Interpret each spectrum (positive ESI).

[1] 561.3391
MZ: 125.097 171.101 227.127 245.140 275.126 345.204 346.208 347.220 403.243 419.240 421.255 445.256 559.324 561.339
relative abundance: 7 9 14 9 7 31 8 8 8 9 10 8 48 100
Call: Candidate ion formulas, none certain: C27H49N2O10+ 0.08. RT 7.3 min.

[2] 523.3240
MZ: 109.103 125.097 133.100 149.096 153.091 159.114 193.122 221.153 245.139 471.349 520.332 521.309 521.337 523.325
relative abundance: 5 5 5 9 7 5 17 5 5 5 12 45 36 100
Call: No confident match or formula. RT 7.4 min.

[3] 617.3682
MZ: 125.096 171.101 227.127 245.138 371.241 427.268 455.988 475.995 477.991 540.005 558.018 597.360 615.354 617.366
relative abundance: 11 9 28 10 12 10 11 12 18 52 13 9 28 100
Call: Mass differences fit HF to 597.360. RT 7.5 min.

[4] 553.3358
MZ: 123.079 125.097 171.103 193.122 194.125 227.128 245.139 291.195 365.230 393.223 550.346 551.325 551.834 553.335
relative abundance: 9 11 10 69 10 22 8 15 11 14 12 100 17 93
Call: Tentative composition C28H50NaO9+. (p = 0.74). RT 7.5 min.
Peak assignments: 123.079: C8H11O+ | 171.103: C9H15O3+ | 193.122: C12H17O2+ | 227.128: C12H19O4+ | 245.139: C12H21O5+ | 393.223: C20H34NaO6+ | 553.335: C28H50NaO9+ precursor

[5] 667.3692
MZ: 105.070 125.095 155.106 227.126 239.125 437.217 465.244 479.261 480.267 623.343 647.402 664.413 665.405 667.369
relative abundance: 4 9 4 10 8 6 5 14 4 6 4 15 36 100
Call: By mass alone: 105.070 C8H9+. RT 7.5 min.

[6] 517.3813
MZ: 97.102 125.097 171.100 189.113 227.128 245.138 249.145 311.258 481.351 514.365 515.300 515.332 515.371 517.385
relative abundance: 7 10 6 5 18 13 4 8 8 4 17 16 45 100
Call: By mass alone: 97.102 C7H13+. RT 7.4 min.

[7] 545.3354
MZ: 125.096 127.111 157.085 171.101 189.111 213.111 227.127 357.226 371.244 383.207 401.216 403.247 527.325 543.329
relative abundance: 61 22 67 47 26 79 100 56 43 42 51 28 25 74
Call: Mass differences fit H2O to 527.325. RT 7.4 min.

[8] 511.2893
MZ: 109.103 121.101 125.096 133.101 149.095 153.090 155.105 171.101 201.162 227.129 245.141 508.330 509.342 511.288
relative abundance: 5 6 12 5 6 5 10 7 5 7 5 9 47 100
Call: By mass alone: 133.101 C10H13+, 121.101 C9H13+. RT 7.5 min.

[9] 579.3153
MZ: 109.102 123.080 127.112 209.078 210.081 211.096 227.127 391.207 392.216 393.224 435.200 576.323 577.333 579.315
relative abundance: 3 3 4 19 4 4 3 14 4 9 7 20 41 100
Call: By mass alone: 127.112 C8H15O+, 109.102 C8H13+. RT 7.5 min.

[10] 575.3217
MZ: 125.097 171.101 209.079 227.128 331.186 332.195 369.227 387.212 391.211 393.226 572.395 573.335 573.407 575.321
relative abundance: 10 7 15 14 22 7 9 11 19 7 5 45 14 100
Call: No confident match or formula. RT 7.5 min.

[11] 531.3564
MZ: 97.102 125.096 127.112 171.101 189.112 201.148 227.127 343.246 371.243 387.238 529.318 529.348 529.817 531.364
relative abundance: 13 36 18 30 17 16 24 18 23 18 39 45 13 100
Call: By mass alone: 97.102 C7H13+. RT 7.5 min.

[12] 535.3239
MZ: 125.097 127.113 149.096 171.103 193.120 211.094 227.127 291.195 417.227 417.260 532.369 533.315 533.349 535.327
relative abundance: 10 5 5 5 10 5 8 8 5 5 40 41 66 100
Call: Tentative composition C28H48NaO8+. Another ion of the same compound would help confirm this. RT 7.5 min.

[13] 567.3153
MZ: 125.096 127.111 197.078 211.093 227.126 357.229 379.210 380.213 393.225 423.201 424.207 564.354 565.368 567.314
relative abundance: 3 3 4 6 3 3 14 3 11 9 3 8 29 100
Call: Tentative composition C28H48NaO10+. (p = 0.68). RT 7.4 min.
Peak assignments: 127.111: C8H15O+ | 197.078: C8H14NaO4+ | 211.093: C9H16NaO4+ | 357.229: C19H33O6+ | 423.201: C20H32NaO8+ | 567.314: C28H48NaO10+ precursor

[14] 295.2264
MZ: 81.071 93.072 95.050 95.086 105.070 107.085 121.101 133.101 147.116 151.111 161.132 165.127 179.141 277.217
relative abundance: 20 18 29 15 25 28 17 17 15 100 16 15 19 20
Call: Tentatively the lipid FA 18:3;O (C18H30O3, [M+H]+). (p = 0.62). RT 7.3 min.
Peak assignments: 81.071: C6H9+ | 95.050: C6H7O+ | 95.086: C7H11+ | 105.070: C8H9+ | 107.085: C8H11+ | 121.101: C9H13+ | 133.101: C10H13+ | 147.116: C11H15+ | 151.111: C10H15O+ | 161.132: C12H17+ | 165.127: C11H17O+ | 277.217: C18H29O2+ loss of H2O

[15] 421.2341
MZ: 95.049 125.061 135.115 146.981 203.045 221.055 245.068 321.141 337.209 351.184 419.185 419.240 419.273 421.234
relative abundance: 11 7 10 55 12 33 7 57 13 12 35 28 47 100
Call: Tentatively Tri(butoxyethyl)phosphate, CCCCOCCOP(=O)(OCCOCCCC)OCCOCCCC (C18H39O7P, [M+Na]+). Likely class: Organic phosphoric acids and derivatives. (p = 0.58). RT 7.4 min.
Structure candidates for C18H39O7P [M+Na]+, most likely first: Tri(butoxyethyl)phosphate, CCCCOCCOP(=O)(OCCOCCCC)OCCOCCCC 0.62 | none of these 0.38
Peak assignments: 95.049: C6H7O+ | 146.981: C2H5NaO4P+ | 203.045: C6H13NaO4P+ | 321.141: C12H27NaO6P+ | 421.234: C18H39NaO7P+ precursor

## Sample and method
Sample origin: Homo sapiens
Mass spectrometer: maXis
Study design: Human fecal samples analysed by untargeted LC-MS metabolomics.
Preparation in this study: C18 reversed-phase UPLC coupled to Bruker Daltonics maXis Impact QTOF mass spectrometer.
Sample metadata: material: feces; method: C18 reversed-phase UPLC, Bruker maXis Impact QTOF
Study: ONR - Human- QTOF
Tags: human, fecal
